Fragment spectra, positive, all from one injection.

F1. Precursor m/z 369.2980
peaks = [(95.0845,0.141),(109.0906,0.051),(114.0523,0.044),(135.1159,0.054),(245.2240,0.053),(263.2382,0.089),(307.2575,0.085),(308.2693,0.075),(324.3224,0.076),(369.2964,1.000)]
Composition C20H42NaO4+; not identified further. This ion alone may not settle the call. tR 6.5 min.

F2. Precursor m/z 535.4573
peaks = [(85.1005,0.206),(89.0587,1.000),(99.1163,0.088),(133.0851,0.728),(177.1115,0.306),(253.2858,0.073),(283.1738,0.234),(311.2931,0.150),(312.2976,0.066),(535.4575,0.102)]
C30H63O7+; most likely C30H62O7 as [M+H]+. No structure assigned. tR 7.9 min.
Ranked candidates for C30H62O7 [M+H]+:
- CCCCCCCCCCCCCCCCCCOCCOCCOCCOCCOCCOCCO (0.43)
- not listed (0.57)
Peak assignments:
- 85.1005 C6H13+
- 99.1163 C7H15+
- 283.1738 C12H27O7+
- 535.4575 C30H63O7+ (precursor)

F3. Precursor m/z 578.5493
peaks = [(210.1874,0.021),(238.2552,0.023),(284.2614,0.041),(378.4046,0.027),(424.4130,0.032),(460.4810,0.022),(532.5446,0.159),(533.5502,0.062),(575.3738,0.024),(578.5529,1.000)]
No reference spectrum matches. Candidate ion formulas, none certain: C37H72NO3+, score 0.25. tR 9.7 min.

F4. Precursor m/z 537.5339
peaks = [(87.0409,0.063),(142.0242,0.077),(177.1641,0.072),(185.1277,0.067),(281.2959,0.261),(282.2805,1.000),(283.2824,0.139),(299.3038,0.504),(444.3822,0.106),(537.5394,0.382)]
Ion formula probably C34H69N2O2+. This scan alone may not settle the call. tR 11.9 min.

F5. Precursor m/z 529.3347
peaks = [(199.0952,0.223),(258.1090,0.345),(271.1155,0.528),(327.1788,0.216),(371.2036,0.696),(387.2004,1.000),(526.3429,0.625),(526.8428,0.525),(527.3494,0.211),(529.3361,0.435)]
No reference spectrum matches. Formula: undetermined. tR 6.2 min.

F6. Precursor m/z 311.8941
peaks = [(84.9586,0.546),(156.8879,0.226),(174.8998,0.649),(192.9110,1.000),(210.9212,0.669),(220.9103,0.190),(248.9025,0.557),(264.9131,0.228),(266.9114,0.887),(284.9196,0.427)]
Likely inorganic or metal-containing ion. tR 10.2 min.

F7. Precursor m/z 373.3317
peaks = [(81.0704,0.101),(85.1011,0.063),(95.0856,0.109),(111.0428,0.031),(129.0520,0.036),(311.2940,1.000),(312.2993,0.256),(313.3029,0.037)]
[M+H]+ of C22H44O4; probably 2-(2-hydroxyethoxy)ethyl octadecanoate, CCCCCCCCCCCCCCCCCC(=O)OCCOCCO or a near isomer. Class: Fatty Acyls. tR 7.6 min.
Ranked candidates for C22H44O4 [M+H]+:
- 2-(2-hydroxyethoxy)ethyl octadecanoate, CCCCCCCCCCCCCCCCCC(=O)OCCOCCO (0.74)
- 2-(2-hydroxyethoxy)ethyl 16-methylheptadecanoate, CC(C)CCCCCCCCCCCCCCC(=O)OCCOCCO (0.03)
- not listed (0.23)
Peak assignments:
- 81.0704 C6H9+
- 85.1011 C6H13+
- 95.0856 C7H11+
- 311.2940 C20H39O2+ loss of C2H6O2

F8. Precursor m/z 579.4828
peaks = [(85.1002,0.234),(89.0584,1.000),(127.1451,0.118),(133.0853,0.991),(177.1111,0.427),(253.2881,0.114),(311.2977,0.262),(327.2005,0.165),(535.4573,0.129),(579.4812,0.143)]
[M+H]+ of C32H66O8; a weak lead is CCCCCCCCCCCCCCCCCCOCCOCCOCCOCCOCCOCCOCCO or something close to it. Class: Organooxygen compounds. tR 7.9 min.
Ranked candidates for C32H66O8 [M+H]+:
- CCCCCCCCCCCCCCCCCCOCCOCCOCCOCCOCCOCCOCCO (0.23)
- not listed (0.77)
Peak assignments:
- 85.1002 C6H13+
- 253.2881 C18H37+
- 327.2005 C14H31O8+
- 535.4573 C30H63O7+ loss of C2H4O
- 579.4812 C32H67O8+ (precursor)

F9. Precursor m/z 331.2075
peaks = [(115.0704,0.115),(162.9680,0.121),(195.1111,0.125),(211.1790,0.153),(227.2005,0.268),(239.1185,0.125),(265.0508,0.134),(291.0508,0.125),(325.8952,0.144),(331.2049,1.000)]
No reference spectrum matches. Formula: undetermined. tR 11.4 min.

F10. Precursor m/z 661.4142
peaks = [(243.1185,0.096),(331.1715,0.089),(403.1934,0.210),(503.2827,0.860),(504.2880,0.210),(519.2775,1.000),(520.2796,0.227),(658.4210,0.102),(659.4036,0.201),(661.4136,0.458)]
C32H62NaO12+; most likely C32H62O12 as [M+Na]+. No structure assigned. tR 6.1 min.
Peak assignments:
- 243.1185 C10H20NaO5+
- 403.1934 C17H32NaO9+
- 503.2827 C23H44NaO10+
- 519.2775 C23H44NaO11+
- 661.4136 C32H62NaO12+ (precursor)

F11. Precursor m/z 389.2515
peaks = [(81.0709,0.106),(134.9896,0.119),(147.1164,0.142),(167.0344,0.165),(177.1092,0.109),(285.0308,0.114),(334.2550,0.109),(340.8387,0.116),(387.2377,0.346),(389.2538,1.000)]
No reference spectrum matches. Formula: undetermined. By mass alone: 147.1164 C11H15+. tR 11.4 min.

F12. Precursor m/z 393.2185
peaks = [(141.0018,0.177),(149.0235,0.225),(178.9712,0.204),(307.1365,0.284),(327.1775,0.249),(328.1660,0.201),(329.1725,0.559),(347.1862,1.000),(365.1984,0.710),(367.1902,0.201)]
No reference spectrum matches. Formula: undetermined. tR 10.4 min.

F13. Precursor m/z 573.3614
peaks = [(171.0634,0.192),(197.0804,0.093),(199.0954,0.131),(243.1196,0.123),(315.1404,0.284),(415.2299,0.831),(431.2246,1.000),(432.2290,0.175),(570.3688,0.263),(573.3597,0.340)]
C28H54NaO10+; most likely C28H54O10 as [M+Na]+. No structure assigned. tR 6.2 min.
Ranked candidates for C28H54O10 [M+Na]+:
- CCCCCCCCC1OOC(CCCCCCCC(=O)OCCOCCOCCOCCOCCO)O1 (in silico) (0.22)
- not listed (0.78)
Peak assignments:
- 171.0634 C8H11O4+
- 197.0804 C10H13O4+
- 199.0954 C10H15O4+
- 243.1196 C10H20NaO5+
- 415.2299 C19H36NaO8+
- 431.2246 C19H36NaO9+
- 573.3597 C28H54NaO10+ (precursor)

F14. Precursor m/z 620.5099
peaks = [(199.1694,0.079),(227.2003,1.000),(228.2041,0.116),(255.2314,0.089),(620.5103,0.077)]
[M+NH4]+ of C34H66O8; a weak lead is CCCCCCCCCCCC(=O)OCCOCCOCCOCCOCCOC(=O)CCCCCCCCCCC or something close to it. Class: Fatty Acyls. tR 8.6 min.
Ranked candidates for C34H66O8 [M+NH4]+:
- CCCCCCCCCCCC(=O)OCCOCCOCCOCCOCCOC(=O)CCCCCCCCCCC (0.57)
- not listed (0.43)
Peak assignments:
- 199.1694 C12H23O2+
- 227.2003 C14H27O2+
- 255.2314 C16H31O2+
- 620.5103 C34H70NO8+ (precursor)

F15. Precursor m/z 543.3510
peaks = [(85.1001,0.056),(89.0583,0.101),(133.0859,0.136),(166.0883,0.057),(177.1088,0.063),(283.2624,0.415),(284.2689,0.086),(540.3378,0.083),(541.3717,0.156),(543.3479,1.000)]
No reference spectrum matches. Formula: undetermined. By mass alone: 133.0859 C6H13O3+, 89.0583 C4H9O2+, 85.1001 C6H13+. tR 6.5 min.

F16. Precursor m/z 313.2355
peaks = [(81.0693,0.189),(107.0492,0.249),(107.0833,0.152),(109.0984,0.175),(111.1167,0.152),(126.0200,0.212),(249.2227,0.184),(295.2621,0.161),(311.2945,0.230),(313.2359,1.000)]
Ion formula probably C18H33O4+. The call may need more than this one scan. tR 11.8 min.

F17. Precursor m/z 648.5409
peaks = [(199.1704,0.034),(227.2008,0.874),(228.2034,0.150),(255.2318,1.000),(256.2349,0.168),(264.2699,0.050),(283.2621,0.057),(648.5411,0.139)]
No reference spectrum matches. Candidate ion formulas, none certain: C36H74NO8+, score 0.58. Top candidate: [M+NH4]+ of C36H70O8. Assuming C36H74NO8+: assigned ions: 283.2621 C18H35O2+, 255.2318 C16H31O2+, 227.2008 C14H27O2+. tR 9.1 min.

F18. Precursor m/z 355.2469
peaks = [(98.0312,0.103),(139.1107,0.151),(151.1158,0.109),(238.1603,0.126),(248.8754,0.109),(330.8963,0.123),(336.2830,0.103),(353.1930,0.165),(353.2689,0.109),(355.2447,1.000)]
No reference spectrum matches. Formula: undetermined. tR 11.6 min.

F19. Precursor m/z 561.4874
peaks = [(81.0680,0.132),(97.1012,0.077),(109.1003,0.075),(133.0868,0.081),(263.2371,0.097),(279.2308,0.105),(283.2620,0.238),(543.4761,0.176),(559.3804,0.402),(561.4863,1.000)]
Ion formula probably C36H65O4+. tR 6.5 min.
Peak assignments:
- 97.1012 C7H13+
- 109.1003 C8H13+
- 263.2371 C18H31O+
- 279.2308 C18H31O2+
- 283.2620 C18H35O2+
- 543.4761 C36H63O3+ loss of H2O

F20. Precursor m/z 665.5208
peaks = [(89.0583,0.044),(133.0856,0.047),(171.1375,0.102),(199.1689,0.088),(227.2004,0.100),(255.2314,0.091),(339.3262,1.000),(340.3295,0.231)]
Ion formula probably C36H73O10+. tR 8.0 min.
Peak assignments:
- 171.1375 C10H19O2+
- 199.1689 C12H23O2+
- 227.2004 C14H27O2+
- 255.2314 C16H31O2+
- 339.3262 C22H43O2+

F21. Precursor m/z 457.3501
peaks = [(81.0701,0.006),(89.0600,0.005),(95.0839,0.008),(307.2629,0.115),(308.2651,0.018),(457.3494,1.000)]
Composition C24H50NaO6+; not identified further. This ion alone may not settle the call. tR 6.4 min.

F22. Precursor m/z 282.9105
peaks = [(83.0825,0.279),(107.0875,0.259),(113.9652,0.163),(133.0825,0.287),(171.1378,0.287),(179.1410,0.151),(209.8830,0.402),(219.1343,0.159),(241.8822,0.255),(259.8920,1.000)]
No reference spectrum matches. Formula: undetermined. tR 12.3 min.

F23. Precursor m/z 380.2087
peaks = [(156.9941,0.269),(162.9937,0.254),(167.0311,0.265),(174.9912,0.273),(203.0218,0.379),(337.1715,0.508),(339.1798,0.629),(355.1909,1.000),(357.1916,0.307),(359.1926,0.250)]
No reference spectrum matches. Formula: undetermined. tR 12.5 min.

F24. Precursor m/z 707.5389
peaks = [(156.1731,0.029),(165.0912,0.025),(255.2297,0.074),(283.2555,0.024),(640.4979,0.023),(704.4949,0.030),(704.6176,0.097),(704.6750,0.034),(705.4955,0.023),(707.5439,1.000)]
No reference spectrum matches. Formula: undetermined. By mass alone: 165.0912 C10H13O2+, 156.1731 C10H22N+. tR 9.6 min.

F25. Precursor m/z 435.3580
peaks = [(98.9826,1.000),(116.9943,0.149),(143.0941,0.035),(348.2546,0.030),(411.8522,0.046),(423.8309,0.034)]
[M+H]+ of C24H51O4P; best candidate, uncertain: Tris(2-ethylhexyl)phosphate, CCCCC(CC)COP(=O)(OCC(CC)CCCC)OCC(CC)CCCC. Class: Organic phosphoric acids and derivatives. tR 11.6 min.
Ranked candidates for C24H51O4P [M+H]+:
- Tris(2-ethylhexyl)phosphate, CCCCC(CC)COP(=O)(OCC(CC)CCCC)OCC(CC)CCCC (0.58)
- not listed (0.42)
Peak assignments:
- 98.9826 H4O4P+

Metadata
Organism: Homo sapiens
MS platform: maXis
Preparation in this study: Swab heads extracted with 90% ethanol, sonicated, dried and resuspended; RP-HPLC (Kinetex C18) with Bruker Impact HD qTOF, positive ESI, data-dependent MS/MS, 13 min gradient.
Material: feces (swab extract)
Method: RP C18 LC-MS/MS positive, maXis qTOF
Extract: 90% ethanol
Study: AMG 500 antibiotics 09222016
